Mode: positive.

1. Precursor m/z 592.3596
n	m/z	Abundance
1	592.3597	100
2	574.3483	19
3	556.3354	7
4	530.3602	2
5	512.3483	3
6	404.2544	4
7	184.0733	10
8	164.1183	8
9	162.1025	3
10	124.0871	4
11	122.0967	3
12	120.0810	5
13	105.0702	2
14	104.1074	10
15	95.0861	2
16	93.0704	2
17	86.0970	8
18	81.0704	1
Tentative composition C29H55NO9P+. The call may need more than this one scan. It comes off at 6.8 min.

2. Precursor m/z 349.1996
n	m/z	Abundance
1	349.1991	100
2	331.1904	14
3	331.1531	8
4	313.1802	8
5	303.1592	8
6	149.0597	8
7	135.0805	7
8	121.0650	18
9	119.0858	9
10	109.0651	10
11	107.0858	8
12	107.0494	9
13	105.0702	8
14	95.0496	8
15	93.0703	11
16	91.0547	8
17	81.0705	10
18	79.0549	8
Losses from the precursor: H2O to 331.1904, 2 H2O to 313.1802, C2H6O to 303.1592. Tentative formulas, best first: C20H29O5+ 0.88; C19H26N4NaO+ 0.09. Assuming C20H29O5+: fragments: 331.1904 C20H27O4+, 313.1802 C20H25O3+, 303.1592 C18H23O4+, 149.0597 C9H9O2+, 135.0805 C9H11O+, 121.0650 C8H9O+, 119.0858 C9H11+, 109.0651 C7H9O+, 107.0858 C8H11+, 107.0494 C7H7O+, 105.0702 C8H9+, 95.0496 C6H7O+, 93.0703 C7H9+, 91.0547 C7H7+, 81.0705 C6H9+, 79.0549 C6H7+. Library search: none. It comes off at 6.9 min.

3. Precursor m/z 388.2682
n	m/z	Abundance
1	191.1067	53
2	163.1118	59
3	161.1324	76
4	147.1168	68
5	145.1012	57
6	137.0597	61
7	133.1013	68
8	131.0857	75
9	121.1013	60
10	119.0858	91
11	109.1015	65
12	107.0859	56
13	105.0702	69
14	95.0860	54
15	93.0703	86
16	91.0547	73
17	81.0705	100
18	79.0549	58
Tentative formulas, best first: C20H38NO6+ 0.51. Assuming C20H38NO6+: assigned ions: 191.1067 C12H15O2+, 163.1118 C11H15O+, 161.1324 C12H17+, 147.1168 C11H15+, 145.1012 C11H13+, 137.0597 C8H9O2+, 133.1013 C10H13+, 131.0857 C10H11+, 121.1013 C9H13+, 119.0858 C9H11+, 109.1015 C8H13+, 107.0859 C8H11+, 105.0702 C8H9+, 95.0860 C7H11+, 93.0703 C7H9+, 91.0547 C7H7+, 81.0705 C6H9+, 79.0549 C6H7+. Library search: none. It comes off at 6.9 min.

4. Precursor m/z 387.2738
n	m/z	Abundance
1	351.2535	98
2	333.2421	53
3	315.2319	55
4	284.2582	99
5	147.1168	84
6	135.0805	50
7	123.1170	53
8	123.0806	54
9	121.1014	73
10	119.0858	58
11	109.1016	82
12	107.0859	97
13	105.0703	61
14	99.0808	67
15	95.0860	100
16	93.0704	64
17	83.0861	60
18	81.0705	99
Losses from the precursor: 2 H2O to 351.2535, 3 H2O to 333.2421. By mass alone: 147.1168 C11H15+, 135.0805 C9H11O+, 123.1170 C9H15+, 123.0806 C8H11O+, 121.1014 C9H13+, 119.0858 C9H11+, 109.1016 C8H13+, 107.0859 C8H11+, 105.0703 C8H9+, 99.0808 C6H11O+, 95.0860 C7H11+, 93.0704 C7H9+, 83.0861 C6H11+, 81.0705 C6H9+. No formula scored well. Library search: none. It comes off at 6.9 min.

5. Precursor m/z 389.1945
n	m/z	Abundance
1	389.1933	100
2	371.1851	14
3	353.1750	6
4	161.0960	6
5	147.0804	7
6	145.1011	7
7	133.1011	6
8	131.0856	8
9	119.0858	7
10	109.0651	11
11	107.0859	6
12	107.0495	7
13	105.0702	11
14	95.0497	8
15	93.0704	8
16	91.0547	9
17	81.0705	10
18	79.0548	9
Losses from the precursor: H2O to 371.1851, 2 H2O to 353.1750. By mass alone: 145.1011 C11H13+, 133.1011 C10H13+, 131.0856 C10H11+, 119.0858 C9H11+, 109.0651 C7H9O+, 107.0859 C8H11+, 107.0495 C7H7O+, 105.0702 C8H9+, 95.0497 C6H7O+, 93.0704 C7H9+, 91.0547 C7H7+, 81.0705 C6H9+, 79.0548 C6H7+. No formula scored well. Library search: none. It comes off at 7.0 min.

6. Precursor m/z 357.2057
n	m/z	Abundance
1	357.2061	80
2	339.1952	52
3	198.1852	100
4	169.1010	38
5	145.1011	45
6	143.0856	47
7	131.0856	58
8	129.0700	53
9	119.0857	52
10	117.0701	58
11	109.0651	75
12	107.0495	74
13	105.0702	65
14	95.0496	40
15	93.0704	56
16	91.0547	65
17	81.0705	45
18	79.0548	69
Ion formula C22H29O4+; adduct and structure open. It comes off at 7.0 min.
Assigned peaks: 357.2061: C22H29O4+ (precursor); 339.1952: C22H27O3+ loss of H2O; 169.1010: C13H13+; 145.1011: C11H13+; 143.0856: C11H11+; 131.0856: C10H11+; 129.0700: C10H9+; 119.0857: C9H11+; 117.0701: C9H9+; 109.0651: C7H9O+; 107.0495: C7H7O+; 105.0702: C8H9+; 95.0496: C6H7O+; 93.0704: C7H9+; 91.0547: C7H7+; 81.0705: C6H9+; 79.0548: C6H7+

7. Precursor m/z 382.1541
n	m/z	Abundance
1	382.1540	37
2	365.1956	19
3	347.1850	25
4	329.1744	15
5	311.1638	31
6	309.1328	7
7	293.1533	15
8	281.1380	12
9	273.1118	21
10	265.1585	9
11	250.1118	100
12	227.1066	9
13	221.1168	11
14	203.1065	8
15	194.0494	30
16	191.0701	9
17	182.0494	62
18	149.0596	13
Losses from the precursor: C5H8O4 to 250.1118. No formula scored well. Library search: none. It comes off at 7.2 min.

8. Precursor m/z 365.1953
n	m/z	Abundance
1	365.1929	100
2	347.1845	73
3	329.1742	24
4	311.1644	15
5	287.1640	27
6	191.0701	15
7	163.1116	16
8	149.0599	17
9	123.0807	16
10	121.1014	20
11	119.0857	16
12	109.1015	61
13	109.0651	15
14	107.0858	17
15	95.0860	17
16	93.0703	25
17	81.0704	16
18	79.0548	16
Losses from the precursor: H2O to 347.1845, 2 H2O to 329.1742, 3 H2O to 311.1644. By mass alone: 163.1116 C11H15O+, 123.0807 C8H11O+, 121.1014 C9H13+, 119.0857 C9H11+, 109.1015 C8H13+, 109.0651 C7H9O+, 107.0858 C8H11+, 95.0860 C7H11+, 93.0703 C7H9+, 81.0704 C6H9+, 79.0548 C6H7+. No formula scored well. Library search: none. It comes off at 7.4 min.

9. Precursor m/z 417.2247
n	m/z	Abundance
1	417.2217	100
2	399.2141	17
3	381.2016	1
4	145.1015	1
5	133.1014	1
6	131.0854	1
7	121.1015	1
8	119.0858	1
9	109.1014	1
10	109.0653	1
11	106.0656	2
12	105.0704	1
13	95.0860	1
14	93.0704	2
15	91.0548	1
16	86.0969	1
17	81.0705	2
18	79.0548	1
Losses from the precursor: H2O to 399.2141. By mass alone: 145.1015 C11H13+, 133.1014 C10H13+, 131.0854 C10H11+, 121.1015 C9H13+, 119.0858 C9H11+, 109.1014 C8H13+, 109.0653 C7H9O+, 106.0656 C7H8N+, 105.0704 C8H9+, 95.0860 C7H11+, 93.0704 C7H9+, 91.0548 C7H7+, 86.0969 C5H12N+, 79.0548 C6H7+. Tentative formulas, best first: C22H34NaO6+ 0.41. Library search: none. It comes off at 7.4 min.

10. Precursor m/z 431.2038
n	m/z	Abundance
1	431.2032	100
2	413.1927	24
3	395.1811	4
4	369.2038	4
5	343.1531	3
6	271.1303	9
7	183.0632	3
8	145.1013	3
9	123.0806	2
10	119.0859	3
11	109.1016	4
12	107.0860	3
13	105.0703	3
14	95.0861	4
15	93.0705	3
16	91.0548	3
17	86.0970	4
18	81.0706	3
By mass alone: 145.1013 C11H13+, 123.0806 C8H11O+, 119.0859 C9H11+, 109.1016 C8H13+, 107.0860 C8H11+, 105.0703 C8H9+, 95.0861 C7H11+, 93.0705 C7H9+, 91.0548 C7H7+, 86.0970 C5H12N+. No formula scored well. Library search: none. It comes off at 7.4 min.

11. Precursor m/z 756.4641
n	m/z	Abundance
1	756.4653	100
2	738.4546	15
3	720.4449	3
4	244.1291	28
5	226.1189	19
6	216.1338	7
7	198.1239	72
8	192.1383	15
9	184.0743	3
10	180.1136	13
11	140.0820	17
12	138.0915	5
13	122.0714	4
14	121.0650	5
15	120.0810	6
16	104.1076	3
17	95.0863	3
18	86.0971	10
Losses from the precursor: H2O to 738.4546. Tentative formulas, best first: C38H66N3O12+ 0.55. The first would be C38H65N3O12 as [M+H]+. Assuming C38H66N3O12+: fragment formulas: 738.4546 C38H64N3O11+, 244.1291 C10H18N3O4+, 226.1189 C10H16N3O3+, 216.1338 C9H18N3O3+, 198.1239 C9H16N3O2+, 192.1383 C12H18NO+, 180.1136 C9H14N3O+, 140.0820 C6H10N3O+, 138.0915 C8H12NO+, 122.0714 C6H8N3+, 121.0650 C8H9O+, 120.0810 C8H10N+, 104.1076 C5H14NO+, 95.0863 C7H11+, 86.0971 C5H12N+. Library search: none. It comes off at 7.5 min.

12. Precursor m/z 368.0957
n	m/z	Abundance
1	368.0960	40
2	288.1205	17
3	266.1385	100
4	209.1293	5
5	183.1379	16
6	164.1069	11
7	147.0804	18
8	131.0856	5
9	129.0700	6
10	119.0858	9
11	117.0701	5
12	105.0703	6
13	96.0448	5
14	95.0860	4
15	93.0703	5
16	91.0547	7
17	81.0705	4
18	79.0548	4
Ion C15H23NNaO4S2+, likely [M+Na]+ of C15H23NO4S2; structure open. This ion alone may not settle the call. It comes off at 7.6 min.
Assigned peaks: 368.0960: C15H23NNaO4S2+ (precursor); 288.1205: C14H19NNaO4+ loss of CH4S2; 266.1385: C14H20NO4+; 183.1379: C11H19O2+; 164.1069: C10H14NO+; 147.0804: C10H11O+; 131.0856: C10H11+; 129.0700: C10H9+; 119.0858: C9H11+; 117.0701: C9H9+; 105.0703: C8H9+; 96.0448: C5H6NO+; 93.0703: C7H9+; 91.0547: C7H7+; 81.0705: C6H9+

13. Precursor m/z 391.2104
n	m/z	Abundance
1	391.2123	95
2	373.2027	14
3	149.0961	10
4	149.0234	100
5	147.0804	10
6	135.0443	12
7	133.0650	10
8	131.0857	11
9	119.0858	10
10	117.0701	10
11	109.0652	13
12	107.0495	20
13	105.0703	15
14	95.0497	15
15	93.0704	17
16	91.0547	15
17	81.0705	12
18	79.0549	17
Tentative composition C22H31O6+. This scan alone may not settle the call. It comes off at 7.7 min.
Assigned peaks: 391.2123: C22H31O6+ (precursor); 149.0961: C10H13O+; 149.0234: C8H5O3+; 147.0804: C10H11O+; 135.0443: C8H7O2+; 133.0650: C9H9O+; 131.0857: C10H11+; 119.0858: C9H11+; 117.0701: C9H9+; 109.0652: C7H9O+; 107.0495: C7H7O+; 105.0703: C8H9+; 95.0497: C6H7O+; 93.0704: C7H9+; 91.0547: C7H7+; 81.0705: C6H9+; 79.0549: C6H7+

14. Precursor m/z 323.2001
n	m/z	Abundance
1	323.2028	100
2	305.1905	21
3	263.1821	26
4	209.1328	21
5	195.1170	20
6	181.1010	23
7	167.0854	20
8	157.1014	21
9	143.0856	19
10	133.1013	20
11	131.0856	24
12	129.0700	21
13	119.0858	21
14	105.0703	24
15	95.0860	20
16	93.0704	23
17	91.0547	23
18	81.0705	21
Ion formula C22H27O2+; adduct and structure open. It comes off at 8.1 min.
Assigned peaks: 323.2028: C22H27O2+ (precursor); 305.1905: C22H25O+ loss of H2O; 209.1328: C16H17+; 195.1170: C15H15+; 181.1010: C14H13+; 167.0854: C13H11+; 157.1014: C12H13+; 143.0856: C11H11+; 133.1013: C10H13+; 131.0856: C10H11+; 129.0700: C10H9+; 119.0858: C9H11+; 105.0703: C8H9+; 95.0860: C7H11+; 93.0704: C7H9+; 91.0547: C7H7+; 81.0705: C6H9+

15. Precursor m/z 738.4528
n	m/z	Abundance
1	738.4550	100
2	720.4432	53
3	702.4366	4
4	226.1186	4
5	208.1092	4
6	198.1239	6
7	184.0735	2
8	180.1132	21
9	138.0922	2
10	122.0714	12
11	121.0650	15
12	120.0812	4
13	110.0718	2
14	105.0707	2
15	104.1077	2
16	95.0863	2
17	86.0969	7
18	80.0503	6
Losses from the precursor: H2O to 720.4432. By mass alone: 122.0714 C6H8N3+, 121.0650 C8H9O+, 120.0812 C8H10N+, 86.0969 C5H12N+. No formula scored well. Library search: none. It comes off at 8.3 min.

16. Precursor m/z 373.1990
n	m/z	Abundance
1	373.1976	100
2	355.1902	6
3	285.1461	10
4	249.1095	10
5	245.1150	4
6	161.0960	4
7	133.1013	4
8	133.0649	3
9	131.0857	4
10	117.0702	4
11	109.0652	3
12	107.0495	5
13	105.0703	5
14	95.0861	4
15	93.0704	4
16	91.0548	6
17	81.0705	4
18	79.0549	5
Losses from the precursor: H2O to 355.1902. By mass alone: 133.1013 C10H13+, 131.0857 C10H11+, 117.0702 C9H9+, 109.0652 C7H9O+, 107.0495 C7H7O+, 105.0703 C8H9+, 95.0861 C7H11+, 93.0704 C7H9+, 91.0548 C7H7+. No formula scored well. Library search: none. It comes off at 8.4 min.

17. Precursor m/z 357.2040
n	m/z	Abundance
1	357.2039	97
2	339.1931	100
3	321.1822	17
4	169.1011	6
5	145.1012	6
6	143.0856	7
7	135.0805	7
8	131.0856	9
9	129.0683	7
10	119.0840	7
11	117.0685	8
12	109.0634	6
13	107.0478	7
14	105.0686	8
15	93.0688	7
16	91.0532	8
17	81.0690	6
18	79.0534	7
Ion C20H30NaO4+, likely [M+Na]+ of C20H30O4; structure open. This ion alone may not settle the call. It comes off at 8.6 min.
Assigned peaks: 357.2039: C20H30NaO4+ (precursor); 339.1931: C20H28NaO3+ loss of H2O; 169.1011: C13H13+; 145.1012: C11H13+; 143.0856: C11H11+; 135.0805: C9H11O+; 131.0856: C10H11+; 109.0634: C5H10NaO+; 107.0478: C5H8NaO+; 81.0690: C6H9+; 79.0534: C6H7+

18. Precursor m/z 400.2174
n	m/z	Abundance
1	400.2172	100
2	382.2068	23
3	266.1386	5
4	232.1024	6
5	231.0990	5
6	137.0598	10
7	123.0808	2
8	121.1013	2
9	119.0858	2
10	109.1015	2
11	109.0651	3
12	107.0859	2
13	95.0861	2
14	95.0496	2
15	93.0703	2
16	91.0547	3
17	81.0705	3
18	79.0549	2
Ion formula C22H32NaO5+; adduct and structure open. The selected precursor is its M+1 isotope peak. It comes off at 8.6 min.

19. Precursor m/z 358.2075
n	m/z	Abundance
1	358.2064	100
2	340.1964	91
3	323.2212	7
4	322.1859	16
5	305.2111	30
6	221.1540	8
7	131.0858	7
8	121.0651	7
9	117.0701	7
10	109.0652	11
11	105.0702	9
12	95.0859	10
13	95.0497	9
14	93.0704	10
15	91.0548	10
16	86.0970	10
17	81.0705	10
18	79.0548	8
Losses from the precursor: 2 H2O to 322.1859. By mass alone: 131.0858 C10H11+, 121.0651 C8H9O+, 117.0701 C9H9+, 109.0652 C7H9O+, 105.0702 C8H9+, 95.0859 C7H11+, 95.0497 C6H7O+, 93.0704 C7H9+, 91.0548 C7H7+, 86.0970 C5H12N+, 81.0705 C6H9+, 79.0548 C6H7+. No formula scored well. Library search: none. It comes off at 8.6 min.

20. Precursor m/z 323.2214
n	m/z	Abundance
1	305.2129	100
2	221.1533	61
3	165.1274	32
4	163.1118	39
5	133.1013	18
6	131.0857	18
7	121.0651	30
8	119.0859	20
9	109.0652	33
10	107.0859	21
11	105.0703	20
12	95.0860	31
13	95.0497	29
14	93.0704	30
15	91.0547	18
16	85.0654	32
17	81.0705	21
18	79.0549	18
Ion formula C19H31O4+; adduct and structure open. It comes off at 8.7 min.
Assigned peaks: 221.1533: C14H21O2+; 165.1274: C11H17O+; 163.1118: C11H15O+; 133.1013: C10H13+; 131.0857: C10H11+; 121.0651: C8H9O+; 119.0859: C9H11+; 109.0652: C7H9O+; 107.0859: C8H11+; 105.0703: C8H9+; 95.0860: C7H11+; 95.0497: C6H7O+; 93.0704: C7H9+; 91.0547: C7H7+; 85.0654: C5H9O+; 81.0705: C6H9+; 79.0549: C6H7+

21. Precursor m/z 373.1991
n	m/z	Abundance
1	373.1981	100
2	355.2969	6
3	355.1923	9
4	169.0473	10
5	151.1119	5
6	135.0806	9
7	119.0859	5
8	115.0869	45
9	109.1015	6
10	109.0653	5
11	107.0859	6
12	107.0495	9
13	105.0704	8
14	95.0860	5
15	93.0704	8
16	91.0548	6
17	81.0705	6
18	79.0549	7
By mass alone: 151.1119 C10H15O+, 135.0806 C9H11O+, 119.0859 C9H11+, 115.0869 C5H11N2O+, 109.1015 C8H13+, 109.0653 C7H9O+, 107.0859 C8H11+, 107.0495 C7H7O+, 105.0704 C8H9+, 95.0860 C7H11+, 93.0704 C7H9+, 91.0548 C7H7+, 81.0705 C6H9+, 79.0549 C6H7+. No formula scored well. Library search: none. It comes off at 9.0 min.

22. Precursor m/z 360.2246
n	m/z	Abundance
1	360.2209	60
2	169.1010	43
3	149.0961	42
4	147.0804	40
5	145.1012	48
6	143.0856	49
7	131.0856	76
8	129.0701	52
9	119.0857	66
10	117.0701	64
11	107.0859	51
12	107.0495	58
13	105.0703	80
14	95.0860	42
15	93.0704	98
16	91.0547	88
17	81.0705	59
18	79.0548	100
Ion formula C22H31O4+; adduct and structure open. The selected precursor is its M+1 isotope peak. It comes off at 9.3 min.

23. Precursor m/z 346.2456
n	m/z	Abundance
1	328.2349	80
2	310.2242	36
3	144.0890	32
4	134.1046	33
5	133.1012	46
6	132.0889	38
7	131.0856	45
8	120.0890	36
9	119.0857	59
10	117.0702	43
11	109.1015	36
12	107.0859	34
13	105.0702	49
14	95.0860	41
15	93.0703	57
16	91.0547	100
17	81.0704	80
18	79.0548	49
Losses from the precursor: H2O to 328.2349, 2 H2O to 310.2242. By mass alone: 133.1012 C10H13+, 131.0856 C10H11+, 119.0857 C9H11+, 117.0702 C9H9+, 109.1015 C8H13+, 107.0859 C8H11+, 105.0702 C8H9+, 95.0860 C7H11+, 93.0703 C7H9+, 91.0547 C7H7+, 81.0704 C6H9+, 79.0548 C6H7+. No formula scored well. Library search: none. It comes off at 9.6 min.

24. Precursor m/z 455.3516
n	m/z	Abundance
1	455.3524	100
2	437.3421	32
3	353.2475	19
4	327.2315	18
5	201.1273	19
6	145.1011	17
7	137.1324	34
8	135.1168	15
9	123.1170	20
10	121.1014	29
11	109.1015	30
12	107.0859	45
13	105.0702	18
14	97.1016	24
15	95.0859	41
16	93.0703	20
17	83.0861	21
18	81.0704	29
Ion formula C30H47O3+; adduct and structure open. This scan alone may not settle the call. It comes off at 9.7 min.
Assigned peaks: 455.3524: C30H47O3+ (precursor); 437.3421: C30H45O2+ loss of H2O; 353.2475: C24H33O2+; 327.2315: C22H31O2+; 201.1273: C14H17O+; 145.1011: C11H13+; 137.1324: C10H17+; 135.1168: C10H15+; 123.1170: C9H15+; 121.1014: C9H13+; 109.1015: C8H13+; 107.0859: C8H11+; 105.0702: C8H9+; 97.1016: C7H13+; 95.0859: C7H11+; 93.0703: C7H9+; 83.0861: C6H11+; 81.0704: C6H9+

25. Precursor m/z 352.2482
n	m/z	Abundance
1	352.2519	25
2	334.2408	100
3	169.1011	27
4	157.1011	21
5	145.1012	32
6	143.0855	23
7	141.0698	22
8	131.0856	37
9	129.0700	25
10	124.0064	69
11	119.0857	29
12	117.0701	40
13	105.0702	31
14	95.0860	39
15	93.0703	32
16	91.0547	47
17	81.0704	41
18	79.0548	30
Ion formula C20H34NO4+; adduct and structure open. This ion alone may not settle the call. It comes off at 9.7 min.
Assigned peaks: 352.2519: C20H34NO4+ (precursor); 169.1011: C13H13+; 157.1011: C12H13+; 145.1012: C11H13+; 143.0855: C11H11+; 141.0698: C11H9+; 131.0856: C10H11+; 129.0700: C10H9+; 119.0857: C9H11+; 117.0701: C9H9+; 105.0702: C8H9+; 95.0860: C7H11+; 93.0703: C7H9+; 91.0547: C7H7+; 81.0704: C6H9+; 79.0548: C6H7+

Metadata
Study organism: Lingulodinium
Acquired on: Q Exactive
Preparation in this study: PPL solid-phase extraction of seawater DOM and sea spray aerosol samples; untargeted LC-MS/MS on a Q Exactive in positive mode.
This injection: material: seawater dissolved organic matter (PPL extracted); setting: coastal pier, red tide bloom; method: positive mode
Study: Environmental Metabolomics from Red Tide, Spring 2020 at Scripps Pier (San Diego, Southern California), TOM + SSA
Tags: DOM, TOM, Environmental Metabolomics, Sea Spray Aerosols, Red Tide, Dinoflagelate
